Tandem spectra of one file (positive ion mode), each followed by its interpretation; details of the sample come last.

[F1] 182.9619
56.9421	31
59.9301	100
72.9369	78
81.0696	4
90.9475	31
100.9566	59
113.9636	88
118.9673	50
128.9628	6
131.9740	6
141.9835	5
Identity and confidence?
Reads as inorganic or metal-containing ion. It comes off at 790 s.

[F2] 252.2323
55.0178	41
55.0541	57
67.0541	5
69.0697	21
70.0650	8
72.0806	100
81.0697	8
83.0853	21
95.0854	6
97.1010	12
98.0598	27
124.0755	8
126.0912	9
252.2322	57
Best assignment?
A weak lead: FA 12:1 amide of pyrrolidine, C16H29NO, [M+H]+. It comes off at 790 s.
Assigned peaks: 55.0178: C3H3O+; 55.0541: C4H7+; 67.0541: C5H7+; 69.0697: C5H9+; 70.0650: C4H8N+; 72.0806: C4H10N+; 81.0697: C6H9+; 83.0853: C6H11+; 95.0854: C7H11+; 97.1010: C7H13+; 98.0598: C5H8NO+; 124.0755: C7H10NO+; 126.0912: C7H12NO+; 252.2322: precursor

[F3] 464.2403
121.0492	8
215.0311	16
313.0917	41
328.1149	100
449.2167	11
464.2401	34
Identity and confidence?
Ion C26H35NNaO5+, likely [M+Na]+ of C26H35NO5; structure open. Another ion of the same compound would help confirm this. It comes off at 796 s.
Assigned peaks: 121.0492: C4H9O4+; 215.0311: C10H8NaO4+; 313.0917: C15H16NNaO5+•; 328.1149: C16H19NNaO5+; 449.2167: C25H32NNaO5+•; 464.2401: precursor

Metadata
Species: Piper
Mass spectrometer: Orbitrap ID-X
Preparation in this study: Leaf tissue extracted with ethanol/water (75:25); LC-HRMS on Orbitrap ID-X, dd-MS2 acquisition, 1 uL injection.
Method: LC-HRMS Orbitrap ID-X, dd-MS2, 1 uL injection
Extract: ethanol/water 75:25
Material: leaf
Dataset: Piper Plants LC-HRMS Screening
Keywords: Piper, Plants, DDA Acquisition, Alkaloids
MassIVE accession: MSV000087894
